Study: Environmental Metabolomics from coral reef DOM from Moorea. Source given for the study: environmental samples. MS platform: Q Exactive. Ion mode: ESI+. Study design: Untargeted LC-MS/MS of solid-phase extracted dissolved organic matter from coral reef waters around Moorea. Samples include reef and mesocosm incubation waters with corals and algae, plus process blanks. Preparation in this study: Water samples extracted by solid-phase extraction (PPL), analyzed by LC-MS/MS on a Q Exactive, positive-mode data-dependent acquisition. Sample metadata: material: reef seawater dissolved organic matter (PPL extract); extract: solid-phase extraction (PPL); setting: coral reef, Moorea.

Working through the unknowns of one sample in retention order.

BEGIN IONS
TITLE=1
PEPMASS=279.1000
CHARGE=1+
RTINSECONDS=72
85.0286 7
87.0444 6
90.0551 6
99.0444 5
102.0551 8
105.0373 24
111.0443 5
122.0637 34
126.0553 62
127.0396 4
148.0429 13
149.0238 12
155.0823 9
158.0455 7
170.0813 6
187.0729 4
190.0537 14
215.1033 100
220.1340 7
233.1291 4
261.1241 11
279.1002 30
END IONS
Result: By mass alone: 170.0813 C8H12NO3+, 158.0455 C6H8NO4+, 155.0823 C7H11N2O2+, 126.0553 C6H8NO2+, 111.0443 C6H7O2+, 102.0551 C4H8NO2+, 99.0444 C5H7O2+, 90.0551 C3H8NO2+, 87.0444 C4H7O2+, 85.0286 C4H5O2+. Formula: undetermined. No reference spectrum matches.

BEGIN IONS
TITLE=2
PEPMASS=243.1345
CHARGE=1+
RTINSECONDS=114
81.0702 6 C6H9+ loss of C5H10N2O4
86.0604 10 C4H8NO+ loss of C7H11NO3
90.0552 45 C3H8NO2+ loss of C8H11NO2
93.0700 6 C7H9+ loss of C4H10N2O4
95.0493 8 C6H7O+ loss of C5H12N2O3
95.0859 6 C7H11+ loss of C4H8N2O4
102.0552 61 C4H8NO2+ loss of C7H11NO2
107.0855 6 C8H11+ loss of C3H8N2O4
112.0760 6 C6H10NO+ loss of C5H9NO3
114.0554 20 C5H8NO2+ loss of C6H11NO2
115.0505 60 C4H7N2O2+ loss of C7H12O2
130.0504 9 C5H8NO3+ loss of C6H11NO
130.0867 6 C6H12NO2+ loss of C5H7NO2
143.0455 79 C5H7N2O3+ loss of C6H12O
154.0866 7 C8H12NO2+ loss of C3H7NO2
158.0452 49 C6H8NO4+ loss of C5H11N
175.0718 100 C6H11N2O4+ loss of C5H8
183.1144 6
187.0718 52 C7H11N2O4+ loss of C4H8
197.1300 9
197.1652 26
243.1358 94 C11H19N2O4+ (precursor)
END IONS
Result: Ion C11H19N2O4+, likely [M+H]+ of C11H18N2O4; structure open.

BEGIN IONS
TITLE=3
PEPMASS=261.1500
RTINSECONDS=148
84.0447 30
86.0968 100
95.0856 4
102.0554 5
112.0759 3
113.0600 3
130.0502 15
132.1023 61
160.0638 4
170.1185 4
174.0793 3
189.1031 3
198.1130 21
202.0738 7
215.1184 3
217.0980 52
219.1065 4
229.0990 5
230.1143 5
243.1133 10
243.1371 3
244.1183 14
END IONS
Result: By mass alone: 86.0968 C5H12N+, 84.0447 C4H6NO+. Possible markers: 86.0968 (leucine or isoleucine immonium), 84.0447 (glutamate or glutamine fragment). Formula: undetermined. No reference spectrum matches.
